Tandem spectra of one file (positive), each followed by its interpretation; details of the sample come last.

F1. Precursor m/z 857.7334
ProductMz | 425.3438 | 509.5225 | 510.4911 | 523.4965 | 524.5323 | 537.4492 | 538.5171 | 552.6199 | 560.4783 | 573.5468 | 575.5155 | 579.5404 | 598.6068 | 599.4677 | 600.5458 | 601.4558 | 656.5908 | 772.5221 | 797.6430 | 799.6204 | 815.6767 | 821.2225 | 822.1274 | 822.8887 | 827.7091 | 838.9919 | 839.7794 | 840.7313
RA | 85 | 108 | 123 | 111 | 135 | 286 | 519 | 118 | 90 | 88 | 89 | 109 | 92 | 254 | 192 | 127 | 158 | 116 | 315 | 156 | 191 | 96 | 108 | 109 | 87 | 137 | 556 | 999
assignment | C29H45O2+ | - | - | - | C38H68+• | C33H61O5+ | C34H68NO3+ | - | - | C35H73O5+ | C36H67N2O3+ | C40H69NO+• | - | C38H63O5+ | - | C36H61N2O5+ | - | - | - | - | - | - | - | - | - | - | - | C53H96N2O5+•
Interpretation: Ion formula probably C53H97N2O6+. Another ion of the same compound would help confirm this. (p = 0.75). It comes off at 26.3 min.

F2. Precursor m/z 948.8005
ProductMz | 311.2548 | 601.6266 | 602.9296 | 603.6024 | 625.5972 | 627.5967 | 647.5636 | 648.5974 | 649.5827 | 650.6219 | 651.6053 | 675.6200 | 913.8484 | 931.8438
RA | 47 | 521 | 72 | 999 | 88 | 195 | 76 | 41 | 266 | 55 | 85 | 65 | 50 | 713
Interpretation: Ion formula probably C61H106NO6+. It comes off at 27.4 min.

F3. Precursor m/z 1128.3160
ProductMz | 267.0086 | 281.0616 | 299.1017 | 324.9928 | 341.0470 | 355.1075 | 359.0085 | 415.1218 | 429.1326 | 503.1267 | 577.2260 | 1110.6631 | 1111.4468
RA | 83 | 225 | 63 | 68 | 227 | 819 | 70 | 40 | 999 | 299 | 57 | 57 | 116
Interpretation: Likely siloxane background ion. This scan alone may not settle the call. (p = 0.93). It comes off at 25.5 min.

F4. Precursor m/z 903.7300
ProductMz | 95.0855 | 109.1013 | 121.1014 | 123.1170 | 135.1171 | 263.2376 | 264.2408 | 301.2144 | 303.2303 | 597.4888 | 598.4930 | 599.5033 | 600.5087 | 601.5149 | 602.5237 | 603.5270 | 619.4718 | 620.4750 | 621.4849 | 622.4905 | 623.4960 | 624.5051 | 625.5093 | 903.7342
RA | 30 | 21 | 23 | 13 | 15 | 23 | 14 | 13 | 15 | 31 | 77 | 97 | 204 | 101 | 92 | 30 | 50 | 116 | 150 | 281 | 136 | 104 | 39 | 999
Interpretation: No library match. No confident formula. Fragments with one fitting formula: 135.1171 C10H15+, 121.1014 C9H13+, 109.1013 C8H13+, 95.0855 C7H11+. It comes off at 27.0 min.

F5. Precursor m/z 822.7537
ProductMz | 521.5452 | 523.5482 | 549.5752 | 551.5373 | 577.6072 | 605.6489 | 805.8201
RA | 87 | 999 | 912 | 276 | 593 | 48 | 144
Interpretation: Ion formula C51H100NO6+; adduct and structure open. This scan alone may not settle the call. It comes off at 27.8 min.

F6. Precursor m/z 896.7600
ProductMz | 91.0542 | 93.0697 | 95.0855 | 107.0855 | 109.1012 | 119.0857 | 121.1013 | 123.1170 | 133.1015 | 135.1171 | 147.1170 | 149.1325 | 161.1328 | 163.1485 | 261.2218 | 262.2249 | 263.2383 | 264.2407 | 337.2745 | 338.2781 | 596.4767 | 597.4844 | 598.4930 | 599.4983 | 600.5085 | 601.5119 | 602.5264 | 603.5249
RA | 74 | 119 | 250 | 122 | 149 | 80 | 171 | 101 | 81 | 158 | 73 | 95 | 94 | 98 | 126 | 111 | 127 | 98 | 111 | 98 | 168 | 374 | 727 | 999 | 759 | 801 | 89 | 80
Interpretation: Ion formula probably C57H100NO6+. The selected precursor is its M+2 isotope peak. (p = 0.75). It comes off at 26.6 min.

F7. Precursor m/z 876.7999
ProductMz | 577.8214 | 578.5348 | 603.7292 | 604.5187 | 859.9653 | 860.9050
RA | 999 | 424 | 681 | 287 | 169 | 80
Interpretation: Ion formula probably C55H106NO6+. Much of the strong signal is not assigned to this ion. It comes off at 28.1 min.

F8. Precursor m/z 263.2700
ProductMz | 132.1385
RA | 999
assignment | C7H18NO+
Interpretation: Ion formula probably C14H35N2O2+. (p = 0.74). It comes off at 25.9 min.

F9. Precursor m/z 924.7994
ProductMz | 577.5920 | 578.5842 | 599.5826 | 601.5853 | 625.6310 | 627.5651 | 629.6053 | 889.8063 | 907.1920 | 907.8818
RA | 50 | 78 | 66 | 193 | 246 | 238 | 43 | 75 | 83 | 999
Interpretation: Ion formula probably C59H106NO6+. Much of the strong signal is not assigned to this ion. It comes off at 27.4 min.

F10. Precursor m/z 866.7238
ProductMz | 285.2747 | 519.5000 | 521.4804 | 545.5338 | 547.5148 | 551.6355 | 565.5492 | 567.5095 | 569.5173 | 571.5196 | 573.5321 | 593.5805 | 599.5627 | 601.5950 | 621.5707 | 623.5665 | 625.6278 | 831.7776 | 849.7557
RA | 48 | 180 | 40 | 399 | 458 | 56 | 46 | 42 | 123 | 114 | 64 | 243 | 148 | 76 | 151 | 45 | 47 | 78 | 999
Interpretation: Ion formula probably C55H96NO6+. It comes off at 26.3 min.

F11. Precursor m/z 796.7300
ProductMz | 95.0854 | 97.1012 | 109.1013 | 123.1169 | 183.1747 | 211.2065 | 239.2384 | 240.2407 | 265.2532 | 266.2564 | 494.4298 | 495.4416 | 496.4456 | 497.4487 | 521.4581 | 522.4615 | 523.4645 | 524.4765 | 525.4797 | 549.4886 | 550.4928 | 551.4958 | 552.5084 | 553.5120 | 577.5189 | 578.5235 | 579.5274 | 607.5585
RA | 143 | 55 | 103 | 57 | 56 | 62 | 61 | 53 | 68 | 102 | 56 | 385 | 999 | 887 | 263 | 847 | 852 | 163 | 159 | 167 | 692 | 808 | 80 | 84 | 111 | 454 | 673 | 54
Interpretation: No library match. No confident formula. Fragments with one fitting formula: 123.1169 C9H15+, 109.1013 C8H13+, 97.1012 C7H13+, 95.0854 C7H11+. It comes off at 27.2 min.

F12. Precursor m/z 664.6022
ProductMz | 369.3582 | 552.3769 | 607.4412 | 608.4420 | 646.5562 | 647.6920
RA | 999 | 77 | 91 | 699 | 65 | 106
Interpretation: Ion formula probably C45H78NO2+. It comes off at 28.1 min.

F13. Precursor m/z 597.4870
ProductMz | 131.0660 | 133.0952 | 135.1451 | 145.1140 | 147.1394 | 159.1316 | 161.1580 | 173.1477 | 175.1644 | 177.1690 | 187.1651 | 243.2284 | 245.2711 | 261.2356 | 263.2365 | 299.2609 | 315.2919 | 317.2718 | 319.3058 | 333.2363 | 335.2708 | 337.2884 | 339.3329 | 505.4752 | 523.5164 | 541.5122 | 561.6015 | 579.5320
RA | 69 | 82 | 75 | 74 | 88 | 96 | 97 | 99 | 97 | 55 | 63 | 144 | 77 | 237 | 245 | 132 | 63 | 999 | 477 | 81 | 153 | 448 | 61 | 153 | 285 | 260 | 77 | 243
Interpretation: Ion formula probably C39H65O4+. This scan alone may not settle the call. It comes off at 26.5 min.

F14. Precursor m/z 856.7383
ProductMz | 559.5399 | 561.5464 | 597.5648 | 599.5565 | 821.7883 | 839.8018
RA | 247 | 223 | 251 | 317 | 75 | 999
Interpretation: Ion formula probably C54H98NO6+. This scan alone may not settle the call. It comes off at 26.7 min.

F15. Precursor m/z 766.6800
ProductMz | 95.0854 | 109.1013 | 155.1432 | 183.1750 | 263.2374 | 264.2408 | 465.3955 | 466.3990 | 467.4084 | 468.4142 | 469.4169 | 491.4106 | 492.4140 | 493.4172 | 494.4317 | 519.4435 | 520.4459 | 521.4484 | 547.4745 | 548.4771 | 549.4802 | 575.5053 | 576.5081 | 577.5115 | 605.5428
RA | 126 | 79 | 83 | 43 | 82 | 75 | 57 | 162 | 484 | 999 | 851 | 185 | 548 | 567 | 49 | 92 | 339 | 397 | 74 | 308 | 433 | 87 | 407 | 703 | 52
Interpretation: Ion formula probably C47H90NO6+. The selected precursor is its M+2 isotope peak. It comes off at 26.1 min.

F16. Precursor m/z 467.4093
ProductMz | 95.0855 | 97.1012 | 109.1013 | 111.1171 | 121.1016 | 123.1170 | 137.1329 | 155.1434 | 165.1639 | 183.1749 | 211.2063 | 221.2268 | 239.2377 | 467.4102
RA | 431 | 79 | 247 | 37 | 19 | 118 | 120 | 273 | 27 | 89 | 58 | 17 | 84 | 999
assignment | C7H11+ | C7H13+ | C8H13+ | C8H15+ | C9H13+ | C9H15+ | C10H17+ | C10H19O+ | C12H21+ | C12H23O+ | C14H27O+ | C16H29+ | C16H31O+ | C29H55O4+ precursor
Interpretation: Ion formula probably C29H55O4+. (p = 0.66). It comes off at 26.0 min.

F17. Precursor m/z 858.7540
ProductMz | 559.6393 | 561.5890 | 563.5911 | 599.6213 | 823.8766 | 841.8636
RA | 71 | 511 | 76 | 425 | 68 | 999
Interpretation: Ion formula probably C54H100NO6+. This scan alone may not settle the call. Much of the strong signal is not assigned to this ion. It comes off at 27.1 min.

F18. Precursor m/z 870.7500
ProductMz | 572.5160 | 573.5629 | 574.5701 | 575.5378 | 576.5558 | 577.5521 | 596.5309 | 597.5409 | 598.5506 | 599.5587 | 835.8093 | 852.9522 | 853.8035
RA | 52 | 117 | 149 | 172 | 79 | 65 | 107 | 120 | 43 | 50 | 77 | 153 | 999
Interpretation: Ion formula probably C55H98NO6+. The selected precursor is its M+2 isotope peak. It comes off at 26.6 min.

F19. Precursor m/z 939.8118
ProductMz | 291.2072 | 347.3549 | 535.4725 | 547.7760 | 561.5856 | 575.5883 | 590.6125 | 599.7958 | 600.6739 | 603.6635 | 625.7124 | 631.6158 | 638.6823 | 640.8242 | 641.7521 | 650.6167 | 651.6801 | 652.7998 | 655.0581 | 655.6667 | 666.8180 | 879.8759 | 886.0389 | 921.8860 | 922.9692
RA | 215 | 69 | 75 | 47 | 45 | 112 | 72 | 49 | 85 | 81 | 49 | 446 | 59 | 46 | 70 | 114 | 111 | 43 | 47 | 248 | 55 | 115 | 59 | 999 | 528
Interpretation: Ion formula probably C59H107N2O6+. Another ion of the same compound would help confirm this. It comes off at 27.4 min.

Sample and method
Sample origin: Homo sapiens
Mass spectrometer: LTQ Velos ETD
Preparation in this study: Plasma extracted with MPLEx (chloroform/methanol 2:1); lipids analysed by UPLC CSH column, ESI positive mode, Velos-ETD Orbitrap with HCD/CID fragmentation.
Sample: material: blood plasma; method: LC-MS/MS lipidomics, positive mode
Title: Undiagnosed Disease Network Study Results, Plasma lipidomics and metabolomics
